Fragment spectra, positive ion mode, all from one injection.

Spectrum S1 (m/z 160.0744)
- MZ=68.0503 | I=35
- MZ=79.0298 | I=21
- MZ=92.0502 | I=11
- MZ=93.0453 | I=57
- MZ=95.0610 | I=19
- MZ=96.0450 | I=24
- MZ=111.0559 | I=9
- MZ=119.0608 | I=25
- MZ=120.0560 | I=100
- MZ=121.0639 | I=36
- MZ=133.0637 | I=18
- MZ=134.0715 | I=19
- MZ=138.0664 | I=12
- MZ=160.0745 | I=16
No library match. No confident formula. Neutral losses: HCN to 133.0637. Low-mass fragments fit 68.0503 C4H6N+. tR 339 s.

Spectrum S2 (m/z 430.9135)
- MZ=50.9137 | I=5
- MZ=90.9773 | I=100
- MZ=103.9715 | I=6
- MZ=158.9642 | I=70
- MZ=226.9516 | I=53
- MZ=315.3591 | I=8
Reads as inorganic or metal-containing ion. tR 348 s.

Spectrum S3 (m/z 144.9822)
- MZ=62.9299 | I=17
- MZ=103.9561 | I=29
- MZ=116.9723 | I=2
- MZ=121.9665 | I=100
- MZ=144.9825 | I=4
Reads as inorganic or metal-containing ion. tR 352 s.

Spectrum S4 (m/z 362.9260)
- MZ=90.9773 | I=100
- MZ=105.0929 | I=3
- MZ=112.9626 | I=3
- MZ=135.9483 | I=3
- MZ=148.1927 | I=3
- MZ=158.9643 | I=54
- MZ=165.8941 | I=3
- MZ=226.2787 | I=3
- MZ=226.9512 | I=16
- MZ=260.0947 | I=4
Likely salt cluster ion: C5H5O10Na6+. tR 354 s.

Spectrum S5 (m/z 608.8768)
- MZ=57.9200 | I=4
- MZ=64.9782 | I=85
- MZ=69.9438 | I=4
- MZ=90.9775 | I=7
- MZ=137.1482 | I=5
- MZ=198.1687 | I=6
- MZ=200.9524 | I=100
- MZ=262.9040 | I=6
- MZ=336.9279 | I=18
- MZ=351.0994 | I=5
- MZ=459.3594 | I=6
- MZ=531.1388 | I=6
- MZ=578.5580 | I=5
Reads as inorganic or metal-containing ion. tR 355 s.

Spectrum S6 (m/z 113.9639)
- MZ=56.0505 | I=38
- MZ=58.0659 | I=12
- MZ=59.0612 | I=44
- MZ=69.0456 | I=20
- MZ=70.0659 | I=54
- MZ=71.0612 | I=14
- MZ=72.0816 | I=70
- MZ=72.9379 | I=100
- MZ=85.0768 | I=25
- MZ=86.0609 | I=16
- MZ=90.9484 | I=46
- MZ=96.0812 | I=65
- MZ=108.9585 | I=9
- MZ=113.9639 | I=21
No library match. No confident formula. tR 355 s.

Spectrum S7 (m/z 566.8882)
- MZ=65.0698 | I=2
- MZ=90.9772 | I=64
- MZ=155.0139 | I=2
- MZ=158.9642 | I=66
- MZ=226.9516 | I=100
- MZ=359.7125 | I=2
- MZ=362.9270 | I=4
Reads as inorganic or metal-containing ion. tR 356 s.

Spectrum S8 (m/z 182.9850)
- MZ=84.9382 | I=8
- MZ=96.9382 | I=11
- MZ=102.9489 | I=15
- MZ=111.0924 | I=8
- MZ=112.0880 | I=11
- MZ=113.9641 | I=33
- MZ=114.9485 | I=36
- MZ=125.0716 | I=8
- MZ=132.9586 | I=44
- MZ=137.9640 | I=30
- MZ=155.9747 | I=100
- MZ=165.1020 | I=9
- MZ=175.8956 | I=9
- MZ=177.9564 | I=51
Reads as inorganic or metal-containing ion. tR 356 s.

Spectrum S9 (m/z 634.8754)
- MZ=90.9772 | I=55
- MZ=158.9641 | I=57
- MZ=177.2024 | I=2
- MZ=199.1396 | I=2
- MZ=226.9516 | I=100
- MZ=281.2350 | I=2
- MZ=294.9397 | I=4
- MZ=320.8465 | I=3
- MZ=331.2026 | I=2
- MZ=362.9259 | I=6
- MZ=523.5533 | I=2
Reads as inorganic or metal-containing ion. tR 356 s.

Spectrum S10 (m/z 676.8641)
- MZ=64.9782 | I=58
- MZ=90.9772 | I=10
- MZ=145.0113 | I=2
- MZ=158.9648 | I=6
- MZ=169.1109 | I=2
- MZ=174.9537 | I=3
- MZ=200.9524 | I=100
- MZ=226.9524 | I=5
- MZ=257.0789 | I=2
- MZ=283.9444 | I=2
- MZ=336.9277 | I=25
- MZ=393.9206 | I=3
Reads as inorganic or metal-containing ion. tR 357 s.

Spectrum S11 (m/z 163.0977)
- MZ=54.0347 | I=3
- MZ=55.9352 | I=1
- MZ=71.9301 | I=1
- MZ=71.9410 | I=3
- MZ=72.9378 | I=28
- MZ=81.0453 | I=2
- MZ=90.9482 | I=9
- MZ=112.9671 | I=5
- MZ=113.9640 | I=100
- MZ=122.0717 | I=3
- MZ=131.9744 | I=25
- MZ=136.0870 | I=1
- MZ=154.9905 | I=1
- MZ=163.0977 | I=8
Composition C8H11N4+; not identified further. A better scan would help confirm this. Much of the strong signal is not assigned to this ion. tR 363 s.

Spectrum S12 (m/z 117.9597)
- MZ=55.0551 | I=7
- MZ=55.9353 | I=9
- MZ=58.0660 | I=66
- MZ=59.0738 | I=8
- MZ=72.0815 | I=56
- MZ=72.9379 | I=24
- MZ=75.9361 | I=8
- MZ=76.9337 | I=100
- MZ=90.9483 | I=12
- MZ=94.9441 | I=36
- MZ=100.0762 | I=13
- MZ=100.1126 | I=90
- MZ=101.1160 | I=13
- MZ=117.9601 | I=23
Reads as inorganic or metal-containing ion. tR 363 s.

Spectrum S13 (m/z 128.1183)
- MZ=58.0660 | I=15 | ann=C3H8N+ loss of C3H6N2
- MZ=59.9311 | I=29
- MZ=70.0659 | I=28 | ann=C4H8N+ loss of C2H6N2
- MZ=86.0607 | I=20
- MZ=88.0763 | I=13
- MZ=100.0874 | I=7 | ann=C4H10N3+ loss of C2H4
- MZ=100.9573 | I=7
- MZ=111.0558 | I=20
- MZ=111.0921 | I=100 | ann=C6H11N2+ loss of NH3
- MZ=112.0760 | I=10
- MZ=116.9723 | I=9
- MZ=118.9678 | I=32
- MZ=120.9652 | I=13
- MZ=128.1185 | I=55 | ann=precursor
Likely formula C6H13N3 ([M+H]+, ion C6H14N3+). tR 363 s.

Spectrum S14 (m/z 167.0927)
- MZ=59.0612 | I=6 | ann=C2H7N2+
- MZ=97.0765 | I=5 | ann=C5H9N2+ loss of C2H2N2O
- MZ=109.0764 | I=11 | ann=C6H9N2+ loss of CH2N2O
- MZ=115.9644 | I=16
- MZ=116.9614 | I=5
- MZ=117.9599 | I=42
- MZ=118.9676 | I=8
- MZ=124.0872 | I=9 | ann=C6H10N3+ loss of HNCO
- MZ=125.0825 | I=100 | ann=C5H9N4+ loss of C2H2O
- MZ=134.9720 | I=4
- MZ=135.9702 | I=8
- MZ=149.0823 | I=4 | ann=C7H9N4+ loss of H2O
- MZ=150.1026 | I=9
- MZ=167.0927 | I=17 | ann=precursor
Likely formula C7H10N4O ([M+H]+, ion C7H11N4O+). tR 363 s.

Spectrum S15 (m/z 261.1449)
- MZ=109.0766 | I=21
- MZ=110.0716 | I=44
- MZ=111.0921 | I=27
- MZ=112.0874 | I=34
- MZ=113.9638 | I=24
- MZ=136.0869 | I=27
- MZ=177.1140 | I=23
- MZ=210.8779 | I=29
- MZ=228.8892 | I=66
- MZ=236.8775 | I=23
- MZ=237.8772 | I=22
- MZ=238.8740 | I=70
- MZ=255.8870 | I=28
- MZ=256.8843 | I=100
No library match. No confident formula. tR 364 s.

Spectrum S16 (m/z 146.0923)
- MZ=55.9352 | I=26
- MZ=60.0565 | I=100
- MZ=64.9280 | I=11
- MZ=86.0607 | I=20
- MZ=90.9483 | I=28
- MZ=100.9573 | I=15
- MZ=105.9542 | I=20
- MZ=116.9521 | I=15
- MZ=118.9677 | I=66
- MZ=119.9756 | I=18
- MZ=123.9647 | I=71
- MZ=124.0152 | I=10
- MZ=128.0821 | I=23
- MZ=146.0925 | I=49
Likely formula C5H11N3O2 ([M+H]+, ion C5H12N3O2+). Much of the strong signal is not assigned to this ion. tR 364 s.

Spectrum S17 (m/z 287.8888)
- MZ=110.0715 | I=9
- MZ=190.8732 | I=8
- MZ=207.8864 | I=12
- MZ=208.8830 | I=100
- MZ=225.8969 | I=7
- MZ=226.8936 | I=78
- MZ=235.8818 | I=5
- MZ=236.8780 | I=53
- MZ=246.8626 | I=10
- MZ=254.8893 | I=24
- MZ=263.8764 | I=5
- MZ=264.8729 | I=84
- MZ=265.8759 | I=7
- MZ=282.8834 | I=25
Reads as inorganic or metal-containing ion. tR 365 s.

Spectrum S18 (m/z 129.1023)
- MZ=58.0659 | I=20 | ann=C3H8N+ loss of C3H5NO
- MZ=59.9311 | I=69
- MZ=70.0659 | I=55 | ann=C4H8N+ loss of C2H5NO
- MZ=71.0499 | I=31 | ann=C4H7O+ loss of C2H6N2
- MZ=72.0815 | I=28 | ann=C4H10N+ loss of C2H3NO
- MZ=86.0606 | I=23 | ann=C4H8NO+ loss of C2H5N
- MZ=88.0763 | I=75 | ann=C4H10NO+ loss of C2H3N
- MZ=100.9572 | I=25
- MZ=111.0921 | I=84 | ann=C6H11N2+ loss of H2O
- MZ=112.0761 | I=56 | ann=C6H10NO+ loss of NH3
- MZ=118.9677 | I=99
- MZ=119.9574 | I=15
- MZ=120.9651 | I=43
- MZ=129.1025 | I=100 | ann=precursor
Composition C6H13N2O+; not identified further. tR 365 s.

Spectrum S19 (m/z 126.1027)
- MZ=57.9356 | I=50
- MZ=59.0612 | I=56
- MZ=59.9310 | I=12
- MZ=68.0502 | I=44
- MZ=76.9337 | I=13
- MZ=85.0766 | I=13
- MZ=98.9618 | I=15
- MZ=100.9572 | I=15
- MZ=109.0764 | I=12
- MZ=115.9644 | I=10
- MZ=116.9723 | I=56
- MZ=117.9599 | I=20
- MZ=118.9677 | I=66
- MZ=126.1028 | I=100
Likely formula C6H11N3 ([M+H]+, ion C6H12N3+). Much of the strong signal is not assigned to this ion. tR 365 s.

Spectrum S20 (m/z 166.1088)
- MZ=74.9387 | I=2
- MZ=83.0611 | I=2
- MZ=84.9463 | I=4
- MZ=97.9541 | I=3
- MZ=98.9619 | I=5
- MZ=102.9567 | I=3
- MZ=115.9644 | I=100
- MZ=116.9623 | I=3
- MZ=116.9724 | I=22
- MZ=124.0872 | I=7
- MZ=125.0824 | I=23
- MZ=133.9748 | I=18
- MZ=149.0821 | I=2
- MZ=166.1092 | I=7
Ion formula probably C7H12N5+. Much of the strong signal is not assigned to this ion. tR 367 s.

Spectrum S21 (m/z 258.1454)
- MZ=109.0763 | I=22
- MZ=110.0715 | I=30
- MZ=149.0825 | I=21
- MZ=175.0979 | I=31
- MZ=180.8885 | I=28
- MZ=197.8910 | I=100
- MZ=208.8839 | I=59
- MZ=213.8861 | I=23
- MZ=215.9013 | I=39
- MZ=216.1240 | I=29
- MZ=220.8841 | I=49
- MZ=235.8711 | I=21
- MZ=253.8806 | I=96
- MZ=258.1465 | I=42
Composition C12H16N7+; not identified further. This ion alone may not settle the call. Much of the strong signal is not assigned to this ion. tR 367 s.

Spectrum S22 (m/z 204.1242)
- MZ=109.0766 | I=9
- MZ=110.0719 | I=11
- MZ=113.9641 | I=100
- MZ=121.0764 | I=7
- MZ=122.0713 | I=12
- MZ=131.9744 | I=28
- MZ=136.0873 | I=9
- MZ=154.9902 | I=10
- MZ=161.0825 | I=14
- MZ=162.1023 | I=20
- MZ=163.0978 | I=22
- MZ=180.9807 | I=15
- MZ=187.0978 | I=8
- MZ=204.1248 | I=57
Composition C10H14N5+; not identified further. This ion alone may not settle the call. Much of the strong signal is not assigned to this ion. tR 367 s.

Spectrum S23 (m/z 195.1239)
- MZ=59.0612 | I=22 | ann=C2H7N2+
- MZ=109.0764 | I=30 | ann=C6H9N2+ loss of C3H6N2O
- MZ=110.0717 | I=70 | ann=C5H8N3+ loss of C4H7NO
- MZ=111.0919 | I=45 | ann=C6H11N2+ loss of C3H4N2O
- MZ=112.0874 | I=100 | ann=C5H10N3+ loss of C4H5NO
- MZ=113.0713 | I=25 | ann=C5H9N2O+ loss of C4H6N2
- MZ=136.0870 | I=53 | ann=C7H10N3+ loss of C2H5NO
- MZ=137.0822 | I=27 | ann=C6H9N4+ loss of C3H6O
- MZ=137.1077 | I=43 | ann=C8H13N2+ loss of CH2N2O
- MZ=138.1028 | I=25 | ann=C7H12N3+ loss of C2H3NO
- MZ=149.0822 | I=23 | ann=C7H9N4+ loss of C2H6O
- MZ=153.1133 | I=60 | ann=C7H13N4+ loss of C2H2O
- MZ=178.1342 | I=21
- MZ=195.1248 | I=94 | ann=precursor
Likely formula C9H14N4O ([M+H]+, ion C9H15N4O+). tR 367 s.

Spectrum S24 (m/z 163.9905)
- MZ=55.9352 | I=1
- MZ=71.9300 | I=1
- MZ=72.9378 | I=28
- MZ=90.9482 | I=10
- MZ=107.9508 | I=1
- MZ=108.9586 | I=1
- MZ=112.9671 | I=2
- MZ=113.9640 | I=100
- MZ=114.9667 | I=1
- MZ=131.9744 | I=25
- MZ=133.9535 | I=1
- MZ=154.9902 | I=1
Reads as inorganic or metal-containing ion. tR 368 s.

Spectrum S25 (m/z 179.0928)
- MZ=95.0610 | I=26 | ann=C5H7N2+ loss of C3H4N2O
- MZ=109.0765 | I=5 | ann=C6H9N2+ loss of C2H2N2O
- MZ=110.0718 | I=6 | ann=C5H8N3+ loss of C3H3NO
- MZ=114.9593 | I=5
- MZ=120.0557 | I=6 | ann=C6H6N3+ loss of C2H5NO
- MZ=132.9593 | I=6
- MZ=136.0872 | I=10 | ann=C7H10N3+ loss of HNCO
- MZ=137.0823 | I=100 | ann=C6H9N4+ loss of C2H2O
- MZ=137.9641 | I=6
- MZ=138.1025 | I=6
- MZ=155.9747 | I=23
- MZ=161.0822 | I=4 | ann=C8H9N4+ loss of H2O
- MZ=162.1029 | I=5
- MZ=179.0932 | I=15 | ann=precursor
Ion formula probably C8H11N4O+. This spectrum alone may not be enough to confirm it. tR 368 s.

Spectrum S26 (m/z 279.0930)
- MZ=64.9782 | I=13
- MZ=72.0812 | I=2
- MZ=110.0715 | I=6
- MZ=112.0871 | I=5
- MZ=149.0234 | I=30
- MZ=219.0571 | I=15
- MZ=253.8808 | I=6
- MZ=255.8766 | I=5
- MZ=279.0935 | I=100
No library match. Ranked ion formulas (unconfirmed): C14H16ClN2O2+ (80% of fragment height). Low-mass fragments fit 72.0812 C4H10N+. tR 369 s.

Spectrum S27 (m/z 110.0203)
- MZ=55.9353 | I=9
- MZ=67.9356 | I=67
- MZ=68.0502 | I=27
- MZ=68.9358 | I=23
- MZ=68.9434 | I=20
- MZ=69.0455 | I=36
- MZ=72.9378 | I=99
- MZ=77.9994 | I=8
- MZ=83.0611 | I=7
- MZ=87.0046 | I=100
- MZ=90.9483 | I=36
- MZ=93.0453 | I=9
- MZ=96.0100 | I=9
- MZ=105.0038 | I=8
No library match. No confident formula. tR 369 s.

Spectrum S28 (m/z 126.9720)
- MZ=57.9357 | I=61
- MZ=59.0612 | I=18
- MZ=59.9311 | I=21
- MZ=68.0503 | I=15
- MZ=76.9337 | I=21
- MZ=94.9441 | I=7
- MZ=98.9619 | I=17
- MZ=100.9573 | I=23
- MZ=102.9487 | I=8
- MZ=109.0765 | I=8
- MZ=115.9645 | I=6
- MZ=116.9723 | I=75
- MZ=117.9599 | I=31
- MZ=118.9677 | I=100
Reads as inorganic or metal-containing ion. tR 369 s.

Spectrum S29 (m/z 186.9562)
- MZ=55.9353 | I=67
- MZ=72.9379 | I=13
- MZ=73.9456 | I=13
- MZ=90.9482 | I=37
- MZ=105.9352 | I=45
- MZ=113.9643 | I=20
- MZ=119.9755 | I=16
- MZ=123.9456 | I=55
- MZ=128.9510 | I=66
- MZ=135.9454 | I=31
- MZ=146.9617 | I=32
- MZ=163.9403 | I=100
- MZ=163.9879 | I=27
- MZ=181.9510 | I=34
Reads as inorganic or metal-containing ion. tR 370 s.

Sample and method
Acquired on: Q Exactive
Run type: blank
Study: samples run for paper
